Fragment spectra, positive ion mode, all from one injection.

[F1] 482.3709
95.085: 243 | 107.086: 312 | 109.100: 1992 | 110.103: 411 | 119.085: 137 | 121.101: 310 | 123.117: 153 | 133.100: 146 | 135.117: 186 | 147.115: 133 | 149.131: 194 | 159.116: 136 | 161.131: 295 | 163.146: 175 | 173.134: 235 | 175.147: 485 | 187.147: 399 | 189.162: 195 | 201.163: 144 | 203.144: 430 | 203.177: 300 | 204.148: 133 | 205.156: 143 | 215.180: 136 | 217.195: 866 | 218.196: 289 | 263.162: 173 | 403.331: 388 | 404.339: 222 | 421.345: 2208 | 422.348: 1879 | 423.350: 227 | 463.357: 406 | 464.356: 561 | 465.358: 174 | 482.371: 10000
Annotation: Tentative composition C32H49O3+. The selected precursor is its M+1 isotope peak. Confidence 0.89. tR 11.5 min.

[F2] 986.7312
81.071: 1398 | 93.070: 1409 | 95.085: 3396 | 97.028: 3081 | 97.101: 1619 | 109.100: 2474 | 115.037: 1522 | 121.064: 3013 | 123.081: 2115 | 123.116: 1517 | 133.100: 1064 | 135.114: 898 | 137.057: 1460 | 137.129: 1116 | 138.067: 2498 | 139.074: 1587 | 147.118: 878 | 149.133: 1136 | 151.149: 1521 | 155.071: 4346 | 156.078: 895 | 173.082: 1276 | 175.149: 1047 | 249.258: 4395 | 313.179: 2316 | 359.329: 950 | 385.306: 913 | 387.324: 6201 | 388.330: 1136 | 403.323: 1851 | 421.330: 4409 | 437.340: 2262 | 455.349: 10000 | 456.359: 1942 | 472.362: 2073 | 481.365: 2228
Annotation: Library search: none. No confident formula. By mass alone: 151.149 C11H19+, 97.101 C7H13+, 81.071 C6H9+. tR 11.5 min.

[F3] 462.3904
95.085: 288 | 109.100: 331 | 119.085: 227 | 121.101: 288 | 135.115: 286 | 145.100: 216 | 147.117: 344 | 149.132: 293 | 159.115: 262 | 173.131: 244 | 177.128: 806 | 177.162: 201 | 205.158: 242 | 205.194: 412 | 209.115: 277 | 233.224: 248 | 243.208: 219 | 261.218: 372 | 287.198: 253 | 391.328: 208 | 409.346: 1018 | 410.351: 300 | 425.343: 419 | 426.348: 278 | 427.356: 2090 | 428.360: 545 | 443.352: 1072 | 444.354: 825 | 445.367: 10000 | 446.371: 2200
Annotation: Likely formula C29H48O3 ([M+NH4]+, ion C29H52NO3+). Confidence 0.86. tR 11.7 min.
Peak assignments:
  m/z 177.128 C12H17O+
  m/z 205.194 C15H25+
  m/z 409.346 C29H45O+ (2 H2O + NH3 lost)
  m/z 427.356 C29H47O2+ (H2O + NH3 lost)
  m/z 445.367 C29H49O3+ (NH3 lost)

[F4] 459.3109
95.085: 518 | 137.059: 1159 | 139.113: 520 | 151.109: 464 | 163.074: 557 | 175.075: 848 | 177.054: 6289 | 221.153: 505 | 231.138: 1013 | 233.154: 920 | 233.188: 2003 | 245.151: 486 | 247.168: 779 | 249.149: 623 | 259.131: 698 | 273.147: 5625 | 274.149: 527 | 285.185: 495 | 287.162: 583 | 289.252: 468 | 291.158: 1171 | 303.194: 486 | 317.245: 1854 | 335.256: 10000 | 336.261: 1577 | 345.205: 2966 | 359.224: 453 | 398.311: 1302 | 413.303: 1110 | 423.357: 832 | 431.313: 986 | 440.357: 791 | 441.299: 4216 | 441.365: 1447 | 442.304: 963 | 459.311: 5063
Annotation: Tentative composition C28H43O5+. Confidence 0.86. tR 11.4 min.
Peak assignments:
  m/z 95.085 C7H11+
  m/z 137.059 C8H9O2+
  m/z 139.113 C9H15O+
  m/z 163.074 C10H11O2+
  m/z 175.075 C11H11O2+
  m/z 177.054 C10H9O3+
  m/z 221.153 C14H21O2+
  m/z 231.138 C15H19O2+
  m/z 233.154 C15H21O2+
  m/z 233.188 C16H25O+
  m/z 245.151 C16H21O2+
  m/z 247.168 C16H23O2+
  m/z 249.149 C15H21O3+
  m/z 259.131 C16H19O3+
  m/z 273.147 C17H21O3+
  m/z 285.185 C19H25O2+
  m/z 287.162 C18H23O3+
  m/z 289.252 C20H33O+
  m/z 291.158 C17H23O4+
  m/z 303.194 C19H27O3+
  m/z 317.245 C21H33O2+
  m/z 335.256 C21H35O3+
  m/z 345.205 C21H29O4+
  m/z 359.224 C22H31O4+
  m/z 413.303 C27H41O3+ (CH2O2 lost)
  m/z 431.313 C27H43O4+ (CO lost)
  m/z 441.299 C28H41O4+ (H2O lost)
  m/z 459.311 C28H43O5+ precursor

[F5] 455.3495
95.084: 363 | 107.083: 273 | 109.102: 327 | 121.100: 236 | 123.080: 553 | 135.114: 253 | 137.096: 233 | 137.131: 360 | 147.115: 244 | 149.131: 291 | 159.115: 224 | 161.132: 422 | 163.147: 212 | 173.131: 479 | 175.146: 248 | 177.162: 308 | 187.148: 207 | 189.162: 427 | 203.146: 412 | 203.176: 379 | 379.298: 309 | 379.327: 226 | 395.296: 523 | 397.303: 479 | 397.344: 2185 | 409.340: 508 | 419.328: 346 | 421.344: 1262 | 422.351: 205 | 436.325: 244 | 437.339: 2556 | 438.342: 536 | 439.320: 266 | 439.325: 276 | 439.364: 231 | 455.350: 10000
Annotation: Tentative composition C30H47O3+. Confidence 0.82. tR 11.4 min.
Peak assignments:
  m/z 95.084 C7H11+
  m/z 109.102 C8H13+
  m/z 123.080 C8H11O+
  m/z 137.096 C9H13O+
  m/z 137.131 C10H17+
  m/z 159.115 C12H15+
  m/z 163.147 C12H19+
  m/z 173.131 C13H17+
  m/z 175.146 C13H19+
  m/z 177.162 C13H21+
  m/z 187.148 C14H19+
  m/z 189.162 C14H21+
  m/z 379.298 C27H39O+ (C3H8O2 lost)
  m/z 395.296 C27H39O2+ (C3H8O lost)
  m/z 397.344 C28H45O+ (C2H2O2 lost)
  m/z 419.328 C30H43O+ (2 H2O lost)
  m/z 437.339 C30H45O2+ (H2O lost)
  m/z 439.320 C29H43O3+ (CH4 lost)
  m/z 455.350 C30H47O3+ precursor

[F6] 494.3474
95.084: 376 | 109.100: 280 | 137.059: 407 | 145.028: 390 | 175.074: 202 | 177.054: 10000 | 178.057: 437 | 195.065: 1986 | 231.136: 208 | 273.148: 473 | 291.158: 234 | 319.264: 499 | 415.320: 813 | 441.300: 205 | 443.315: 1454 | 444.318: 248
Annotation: Tentative composition C28H48NO6+. Confidence 0.59. tR 11.5 min.
Peak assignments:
  m/z 137.059 C8H9O2+
  m/z 177.054 C10H9O3+
  m/z 195.065 C10H11O4+
  m/z 319.264 C21H35O2+
  m/z 415.320 C27H43O3+ (CH5NO3 lost)

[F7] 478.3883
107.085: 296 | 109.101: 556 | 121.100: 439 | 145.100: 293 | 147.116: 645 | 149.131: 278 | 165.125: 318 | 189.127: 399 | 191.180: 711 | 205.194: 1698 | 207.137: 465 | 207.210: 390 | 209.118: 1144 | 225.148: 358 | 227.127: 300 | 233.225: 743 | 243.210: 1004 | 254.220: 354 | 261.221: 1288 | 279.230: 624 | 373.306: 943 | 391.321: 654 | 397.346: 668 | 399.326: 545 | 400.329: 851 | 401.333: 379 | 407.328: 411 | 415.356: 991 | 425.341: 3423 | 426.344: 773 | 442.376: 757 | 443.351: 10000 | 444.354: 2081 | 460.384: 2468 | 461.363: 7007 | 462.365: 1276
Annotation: Tentative composition C29H52NO4+. Confidence 0.86. tR 11.6 min.
Peak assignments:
  m/z 109.101 C8H13+
  m/z 147.116 C11H15+
  m/z 191.180 C14H23+
  m/z 205.194 C15H25+
  m/z 207.137 C13H19O2+
  m/z 209.118 C12H17O3+
  m/z 233.225 C17H29+
  m/z 243.210 C18H27+
  m/z 261.221 C18H29O+
  m/z 279.230 C18H31O2+
  m/z 373.306 C25H41O2+
  m/z 391.321 C25H43O3+ (C4H9NO lost)
  m/z 397.346 C28H45O+ (CH7NO3 lost)
  m/z 399.326 C27H43O2+ (C2H9NO2 lost)
  m/z 407.328 C29H43O+ (H9NO3 lost)
  m/z 415.356 C28H47O2+ (CH5NO2 lost)
  m/z 425.341 C29H45O2+ (2 H2O + NH3 lost)
  m/z 443.351 C29H47O3+ (H2O + NH3 lost)
  m/z 461.363 C29H49O4+ (NH3 lost)

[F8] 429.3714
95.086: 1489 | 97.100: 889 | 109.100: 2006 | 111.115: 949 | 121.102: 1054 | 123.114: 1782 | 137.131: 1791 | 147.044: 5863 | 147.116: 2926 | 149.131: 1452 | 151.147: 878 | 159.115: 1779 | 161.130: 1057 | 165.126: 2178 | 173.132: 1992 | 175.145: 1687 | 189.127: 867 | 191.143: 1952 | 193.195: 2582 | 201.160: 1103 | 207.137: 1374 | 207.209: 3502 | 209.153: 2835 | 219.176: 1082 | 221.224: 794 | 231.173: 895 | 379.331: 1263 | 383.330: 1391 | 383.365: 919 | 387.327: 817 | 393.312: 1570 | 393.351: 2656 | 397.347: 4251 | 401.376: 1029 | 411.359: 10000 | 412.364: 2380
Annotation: Likely formula C29H48O2 ([M+H]+, ion C29H49O2+). This scan alone may not settle the call. Confidence 0.86. tR 11.4 min.
Peak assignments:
  m/z 95.086 C7H11+
  m/z 97.100 C7H13+
  m/z 109.100 C8H13+
  m/z 111.115 C8H15+
  m/z 137.131 C10H17+
  m/z 147.044 C9H7O2+
  m/z 147.116 C11H15+
  m/z 151.147 C11H19+
  m/z 159.115 C12H15+
  m/z 165.126 C11H17O+
  m/z 173.132 C13H17+
  m/z 189.127 C13H17O+
  m/z 191.143 C13H19O+
  m/z 193.195 C14H25+
  m/z 207.137 C13H19O2+
  m/z 207.209 C15H27+
  m/z 209.153 C13H21O2+
  m/z 219.176 C15H23O+
  m/z 221.224 C16H29+
  m/z 231.173 C16H23O+
  m/z 379.331 C28H43+ (CH6O2 lost)
  m/z 383.330 C27H43O+ (C2H6O lost)
  m/z 383.365 C28H47+ (CH2O2 lost)
  m/z 387.327 C26H43O2+ (C3H6 lost)
  m/z 393.351 C29H45+ (2 H2O lost)
  m/z 397.347 C28H45O+ (CH4O lost)
  m/z 401.376 C28H49O+ (CO lost)
  m/z 411.359 C29H47O+ (H2O lost)

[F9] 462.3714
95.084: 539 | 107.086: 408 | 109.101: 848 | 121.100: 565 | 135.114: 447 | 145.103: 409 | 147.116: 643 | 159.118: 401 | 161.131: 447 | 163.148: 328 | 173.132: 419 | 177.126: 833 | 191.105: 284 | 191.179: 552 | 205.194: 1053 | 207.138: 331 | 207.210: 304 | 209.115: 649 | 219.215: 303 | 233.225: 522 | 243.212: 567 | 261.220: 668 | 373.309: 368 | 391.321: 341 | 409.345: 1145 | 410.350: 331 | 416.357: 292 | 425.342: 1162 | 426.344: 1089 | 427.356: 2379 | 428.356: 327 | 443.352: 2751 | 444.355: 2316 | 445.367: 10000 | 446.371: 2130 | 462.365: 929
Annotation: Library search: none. Tentative formulas, best first: C25H53NO4P+ (100% of fragment height). tR 11.6 min.

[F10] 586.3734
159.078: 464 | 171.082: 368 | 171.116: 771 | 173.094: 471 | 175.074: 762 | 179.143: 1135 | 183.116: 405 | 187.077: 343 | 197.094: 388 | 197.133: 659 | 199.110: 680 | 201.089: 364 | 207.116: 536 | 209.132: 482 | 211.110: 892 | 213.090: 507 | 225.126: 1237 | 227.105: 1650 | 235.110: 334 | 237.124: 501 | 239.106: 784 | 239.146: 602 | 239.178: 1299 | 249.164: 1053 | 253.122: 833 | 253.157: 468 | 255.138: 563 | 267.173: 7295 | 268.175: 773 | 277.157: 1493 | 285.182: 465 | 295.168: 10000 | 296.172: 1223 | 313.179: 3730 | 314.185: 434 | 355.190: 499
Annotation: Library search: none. Tentative formulas, best first: C34H52NO7+ (100% of fragment height). tR 11.5 min.

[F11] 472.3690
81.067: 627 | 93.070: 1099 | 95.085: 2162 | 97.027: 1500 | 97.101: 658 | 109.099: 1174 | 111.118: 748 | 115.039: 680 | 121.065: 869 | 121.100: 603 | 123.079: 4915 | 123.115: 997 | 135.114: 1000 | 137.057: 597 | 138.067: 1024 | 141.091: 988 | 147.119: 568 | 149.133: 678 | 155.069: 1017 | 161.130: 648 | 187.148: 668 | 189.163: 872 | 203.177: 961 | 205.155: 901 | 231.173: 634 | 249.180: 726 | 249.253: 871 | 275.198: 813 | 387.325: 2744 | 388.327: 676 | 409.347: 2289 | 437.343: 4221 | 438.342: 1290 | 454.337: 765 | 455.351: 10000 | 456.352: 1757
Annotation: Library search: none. No confident formula. By mass alone: 111.118 C8H15+, 97.101 C7H13+. tR 11.4 min.

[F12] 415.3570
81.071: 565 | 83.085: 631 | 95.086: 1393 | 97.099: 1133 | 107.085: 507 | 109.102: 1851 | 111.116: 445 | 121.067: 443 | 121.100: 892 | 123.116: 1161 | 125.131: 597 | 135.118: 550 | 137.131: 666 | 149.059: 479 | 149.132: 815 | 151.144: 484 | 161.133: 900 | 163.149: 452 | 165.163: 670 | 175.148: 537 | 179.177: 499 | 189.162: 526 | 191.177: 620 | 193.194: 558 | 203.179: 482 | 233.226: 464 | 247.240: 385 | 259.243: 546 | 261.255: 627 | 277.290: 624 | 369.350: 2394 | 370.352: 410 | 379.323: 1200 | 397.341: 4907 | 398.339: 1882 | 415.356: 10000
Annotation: Tentative composition C28H47O2+. Confidence 0.85. tR 11.8 min.
Candidates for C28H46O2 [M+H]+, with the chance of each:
  Cholesterol Formate, CC(C)CCCC(C)C1CCC2C3CC=C4CC(OC=O)CCC4(C)C3CCC12C, p=16%
  C=CC(C)(O)CCC(C)C1CCC2C3CC=C4CC(C)(O)CCC4(C)C3CCC12C, p=9%
  CC(C)CCCC(C)C1CCC2C3CCC45CC(CCC4(C)C3CCC12C)OC5=O, p=5%
  other, p=70%
Peak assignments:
  m/z 81.071 C6H9+
  m/z 83.085 C6H11+
  m/z 95.086 C7H11+
  m/z 97.099 C7H13+
  m/z 107.085 C8H11+
  m/z 109.102 C8H13+
  m/z 111.116 C8H15+
  m/z 123.116 C9H15+
  m/z 125.131 C9H17+
  m/z 135.118 C10H15+
  m/z 137.131 C10H17+
  m/z 149.059 C9H9O2+
  m/z 163.149 C12H19+
  m/z 165.163 C12H21+
  m/z 175.148 C13H19+
  m/z 179.177 C13H23+
  m/z 189.162 C14H21+
  m/z 191.177 C14H23+
  m/z 193.194 C14H25+
  m/z 203.179 C15H23+
  m/z 233.226 C17H29+
  m/z 247.240 C18H31+
  m/z 259.243 C19H31+
  m/z 261.255 C19H33+
  m/z 277.290 C20H37+
  m/z 369.350 C27H45+ (CH2O2 lost)
  m/z 397.341 C28H45O+ (H2O lost)
  m/z 415.356 C28H47O2+ precursor

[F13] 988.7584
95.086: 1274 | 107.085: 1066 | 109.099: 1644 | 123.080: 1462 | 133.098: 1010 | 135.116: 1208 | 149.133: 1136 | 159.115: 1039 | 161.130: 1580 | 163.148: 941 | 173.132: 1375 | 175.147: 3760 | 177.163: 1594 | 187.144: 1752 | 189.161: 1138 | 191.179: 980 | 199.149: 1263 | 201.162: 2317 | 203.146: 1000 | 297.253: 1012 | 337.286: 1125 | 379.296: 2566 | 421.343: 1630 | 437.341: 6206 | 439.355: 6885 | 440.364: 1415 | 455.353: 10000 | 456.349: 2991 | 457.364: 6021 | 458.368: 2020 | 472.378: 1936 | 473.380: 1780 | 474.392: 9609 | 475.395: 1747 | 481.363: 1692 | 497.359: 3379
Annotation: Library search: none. No confident formula. By mass alone: 95.086 C7H11+. tR 11.7 min.

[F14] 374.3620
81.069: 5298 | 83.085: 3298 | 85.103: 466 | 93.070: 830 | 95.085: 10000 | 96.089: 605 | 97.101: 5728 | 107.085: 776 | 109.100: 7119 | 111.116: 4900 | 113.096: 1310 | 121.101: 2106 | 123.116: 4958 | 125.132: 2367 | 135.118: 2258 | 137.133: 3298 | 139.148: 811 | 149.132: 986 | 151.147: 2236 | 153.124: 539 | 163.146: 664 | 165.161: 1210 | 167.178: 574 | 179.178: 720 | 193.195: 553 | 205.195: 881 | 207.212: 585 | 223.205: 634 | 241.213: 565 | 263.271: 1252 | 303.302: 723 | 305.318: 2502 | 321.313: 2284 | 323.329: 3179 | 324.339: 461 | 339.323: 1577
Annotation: Tentative composition C22H48NO3+. Confidence 0.56. tR 11.7 min.
Peak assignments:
  m/z 81.069 C6H9+
  m/z 83.085 C6H11+
  m/z 85.103 C6H13+
  m/z 93.070 C7H9+
  m/z 95.085 C7H11+
  m/z 97.101 C7H13+
  m/z 107.085 C8H11+
  m/z 109.100 C8H13+
  m/z 111.116 C8H15+
  m/z 113.096 C7H13O+
  m/z 123.116 C9H15+
  m/z 125.132 C9H17+
  m/z 135.118 C10H15+
  m/z 137.133 C10H17+
  m/z 139.148 C10H19+
  m/z 151.147 C11H19+
  m/z 163.146 C12H19+
  m/z 165.161 C12H21+
  m/z 167.178 C12H23+
  m/z 179.178 C13H23+
  m/z 193.195 C14H25+
  m/z 205.195 C15H25+
  m/z 263.271 C19H35+
  m/z 303.302 C22H39+ (H9NO3 lost)
  m/z 321.313 C22H41O+ (2 H2O + NH3 lost)
  m/z 339.323 C22H43O2+ (H2O + NH3 lost)

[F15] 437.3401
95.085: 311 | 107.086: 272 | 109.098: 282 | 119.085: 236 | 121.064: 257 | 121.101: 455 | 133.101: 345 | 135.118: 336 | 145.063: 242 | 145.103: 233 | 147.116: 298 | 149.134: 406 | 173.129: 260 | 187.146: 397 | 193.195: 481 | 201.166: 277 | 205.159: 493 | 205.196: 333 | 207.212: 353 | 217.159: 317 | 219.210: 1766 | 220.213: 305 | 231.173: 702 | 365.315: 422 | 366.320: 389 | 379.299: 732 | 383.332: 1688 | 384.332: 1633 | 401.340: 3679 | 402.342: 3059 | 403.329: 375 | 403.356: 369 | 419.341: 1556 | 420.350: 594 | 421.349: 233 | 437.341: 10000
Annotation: Ion formula C30H45O2+; adduct and structure open. This scan alone may not settle the call. tR 11.6 min.

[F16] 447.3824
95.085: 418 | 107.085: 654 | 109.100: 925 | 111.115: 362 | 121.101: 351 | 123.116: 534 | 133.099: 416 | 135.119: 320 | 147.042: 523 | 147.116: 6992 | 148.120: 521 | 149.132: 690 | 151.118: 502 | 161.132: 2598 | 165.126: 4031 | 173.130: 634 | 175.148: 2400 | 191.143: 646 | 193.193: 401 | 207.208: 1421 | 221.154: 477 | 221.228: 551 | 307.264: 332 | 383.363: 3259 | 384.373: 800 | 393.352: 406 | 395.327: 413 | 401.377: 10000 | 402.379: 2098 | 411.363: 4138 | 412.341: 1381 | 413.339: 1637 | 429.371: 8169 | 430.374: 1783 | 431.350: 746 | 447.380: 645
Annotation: Tentative composition C29H51O3+. This ion alone may not settle the call. Confidence 0.89. tR 11.4 min.
Peak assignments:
  m/z 95.085 C7H11+
  m/z 107.085 C8H11+
  m/z 109.100 C8H13+
  m/z 123.116 C9H15+
  m/z 147.042 C9H7O2+
  m/z 147.116 C11H15+
  m/z 165.126 C11H17O+
  m/z 173.130 C13H17+
  m/z 175.148 C13H19+
  m/z 191.143 C13H19O+
  m/z 193.193 C14H25+
  m/z 207.208 C15H27+
  m/z 221.154 C14H21O2+
  m/z 221.228 C16H29+
  m/z 383.363 C28H47+ (CH2O2 + H2O lost)
  m/z 393.352 C29H45+ (3 H2O lost)
  m/z 395.327 C28H43O+ (CH8O2 lost)
  m/z 401.377 C28H49O+ (CH2O2 lost)
  m/z 411.363 C29H47O+ (2 H2O lost)
  m/z 413.339 C28H45O2+ (CH6O lost)
  m/z 429.371 C29H49O2+ (H2O lost)
  m/z 431.350 C28H47O3+ (CH4 lost)
  m/z 447.380 C29H51O3+ precursor

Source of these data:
Organism: Euphorbia milii
Mass spectrometer: Maxis II q-TOF
Preparation in this study: Plant extracts analysed on a Maxis II q-TOF with MS2 acquisition; solvent blanks and pooled QC injections interspersed.
Project: Various plant parts
Keywords: Euphorbia, LC-MS
